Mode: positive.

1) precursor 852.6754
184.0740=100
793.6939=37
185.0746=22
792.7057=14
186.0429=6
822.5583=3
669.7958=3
A weak lead: PC 42:3, C50H94NO8P, [M+H-H2O]+. The selected precursor is its M+2 isotope peak. (p = 0.61). RT 23.0 min.

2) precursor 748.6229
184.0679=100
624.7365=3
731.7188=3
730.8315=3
Ion formula probably C42H87NO7P+. Some main peaks are unassigned, so the spectrum may be mixed. RT 23.0 min.

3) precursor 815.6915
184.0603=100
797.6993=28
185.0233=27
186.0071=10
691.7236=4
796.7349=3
Ion formula probably C47H94N2O6P+. The selected precursor is its M+2 isotope peak. RT 23.1 min.

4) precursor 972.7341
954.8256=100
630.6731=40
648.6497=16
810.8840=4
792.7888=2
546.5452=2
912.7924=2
Ion formula probably C54H102NO13+. A better scan would help confirm this. Some main peaks are unassigned, so the spectrum may be mixed. RT 23.1 min.

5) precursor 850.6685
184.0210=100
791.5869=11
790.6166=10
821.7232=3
Ion formula probably C50H93NO7P+. A better scan would help confirm this. Some main peaks are unassigned, so the spectrum may be mixed. RT 23.1 min.

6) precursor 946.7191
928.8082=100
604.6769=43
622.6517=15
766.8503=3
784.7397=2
Ion formula C52H100NO13+; adduct and structure open. A better scan would help confirm this. Some main peaks are unassigned, so the spectrum may be mixed. RT 23.2 min.

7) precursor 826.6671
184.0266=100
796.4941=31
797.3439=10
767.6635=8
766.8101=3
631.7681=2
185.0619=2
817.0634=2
Ion formula probably C48H93NO7P+. A better scan would help confirm this. RT 23.2 min.

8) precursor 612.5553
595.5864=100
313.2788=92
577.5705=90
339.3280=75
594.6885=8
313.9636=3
Ion formula C37H74NO5+; adduct and structure open. A better scan would help confirm this. RT 23.4 min.

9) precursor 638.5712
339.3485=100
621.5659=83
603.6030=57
Likely inorganic or metal-containing ion. (p = 0.80). RT 23.4 min.

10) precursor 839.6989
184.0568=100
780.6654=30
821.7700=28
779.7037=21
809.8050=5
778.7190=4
Ion formula probably C49H96N2O6P+. A better scan would help confirm this. Some main peaks are unassigned, so the spectrum may be mixed. RT 23.4 min.

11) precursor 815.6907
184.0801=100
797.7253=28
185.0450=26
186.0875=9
Ion formula probably C47H94N2O6P+. The selected precursor is its M+2 isotope peak. RT 23.5 min.

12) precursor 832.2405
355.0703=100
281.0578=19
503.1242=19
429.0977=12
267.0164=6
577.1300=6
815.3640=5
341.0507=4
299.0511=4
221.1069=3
Likely siloxane background ion. A better scan would help confirm this. (p = 0.93). RT 23.6 min.

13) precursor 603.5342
603.5353=100 C39H71O4+ precursor
236.2377=44
95.0854=37 C7H11+
109.1012=29 C8H13+
263.2376=20 C18H31O+
123.1170=17 C9H15+
97.1011=14 C7H13+
237.2412=14
121.1013=14 C9H13+
135.1171=11 C10H15+
Ion formula C39H71O4+; adduct and structure open. (p = 0.94). RT 23.6 min.

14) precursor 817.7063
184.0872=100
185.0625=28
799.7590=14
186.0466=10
Ion formula probably C47H96N2O6P+. The selected precursor is its M+2 isotope peak. RT 23.7 min.

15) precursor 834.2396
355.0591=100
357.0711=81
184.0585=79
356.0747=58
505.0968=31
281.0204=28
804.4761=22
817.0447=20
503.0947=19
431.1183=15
Likely siloxane background ion. A better scan would help confirm this. (p = 0.93). RT 23.7 min.

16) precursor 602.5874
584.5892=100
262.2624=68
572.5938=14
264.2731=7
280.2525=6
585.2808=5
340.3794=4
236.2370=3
Ion formula probably C40H76NO2+. Some main peaks are unassigned, so the spectrum may be mixed. RT 23.8 min.

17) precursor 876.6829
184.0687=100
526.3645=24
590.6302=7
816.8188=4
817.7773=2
Ion formula probably C52H95NO7P+. Some main peaks are unassigned, so the spectrum may be mixed. RT 23.8 min.

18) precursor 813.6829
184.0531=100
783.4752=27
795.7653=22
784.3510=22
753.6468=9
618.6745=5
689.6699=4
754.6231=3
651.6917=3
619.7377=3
Probably SM 42:2;O2, C47H93N2O6P, as [M+H]+. A better scan would help confirm this. (p = 0.75). RT 23.9 min.

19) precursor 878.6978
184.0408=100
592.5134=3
Ion formula probably C52H97NO7P+. A better scan would help confirm this. RT 23.9 min.

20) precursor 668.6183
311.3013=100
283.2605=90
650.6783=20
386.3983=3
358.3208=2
Ion formula probably C41H82NO5+. A better scan would help confirm this. RT 23.9 min.

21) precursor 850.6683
791.6498=100
790.6860=70
184.0724=31 C9H12O4+•
526.3499=5
667.6660=4
823.7513=2
666.6572=2
577.5027=2
821.6576=2
824.7852=2
Ion formula probably C50H93NO7P+. A better scan would help confirm this. (p = 0.70). RT 23.9 min.

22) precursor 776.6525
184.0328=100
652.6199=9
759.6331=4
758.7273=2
Ion formula probably C44H91NO7P+. A better scan would help confirm this. RT 23.9 min.

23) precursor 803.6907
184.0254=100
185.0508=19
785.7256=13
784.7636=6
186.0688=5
Ion formula probably C46H94N2O6P+. The selected precursor is its M+2 isotope peak. (p = 0.76). RT 24.0 min.

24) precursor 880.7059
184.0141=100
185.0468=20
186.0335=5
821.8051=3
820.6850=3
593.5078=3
A weak lead: PC O-44:5, C52H96NO7P, [M+H]+. The selected precursor is its M+2 isotope peak. (p = 0.63). RT 24.0 min.

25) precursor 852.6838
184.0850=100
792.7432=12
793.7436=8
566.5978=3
Ion formula probably C50H95NO7P+. Class: Glycerophospholipids. A better scan would help confirm this. (p = 0.81). RT 24.0 min.

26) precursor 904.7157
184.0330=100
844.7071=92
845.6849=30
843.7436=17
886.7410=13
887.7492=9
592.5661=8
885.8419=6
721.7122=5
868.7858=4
Ion formula probably C54H99NO7P+. A better scan would help confirm this. RT 24.0 min.

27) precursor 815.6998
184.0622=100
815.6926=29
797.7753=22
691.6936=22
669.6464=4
Ion formula probably C47H96N2O6P+. RT 24.0 min.

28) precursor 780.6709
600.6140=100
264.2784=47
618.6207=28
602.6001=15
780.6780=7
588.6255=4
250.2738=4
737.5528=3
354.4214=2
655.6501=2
Ion formula probably C47H90NO7+. Another ion of the same compound would help confirm this. RT 24.1 min.

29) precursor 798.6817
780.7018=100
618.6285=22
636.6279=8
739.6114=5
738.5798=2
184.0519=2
Ion formula probably C47H92NO8+. Some main peaks are unassigned, so the spectrum may be mixed. RT 24.1 min.

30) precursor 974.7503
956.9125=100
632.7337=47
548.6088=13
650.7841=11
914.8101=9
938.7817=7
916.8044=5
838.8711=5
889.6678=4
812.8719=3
Ion formula probably C54H104NO13+. A better scan would help confirm this. RT 24.1 min.

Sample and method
Sample origin: Homo sapiens
Instrument: LTQ Velos ETD
Run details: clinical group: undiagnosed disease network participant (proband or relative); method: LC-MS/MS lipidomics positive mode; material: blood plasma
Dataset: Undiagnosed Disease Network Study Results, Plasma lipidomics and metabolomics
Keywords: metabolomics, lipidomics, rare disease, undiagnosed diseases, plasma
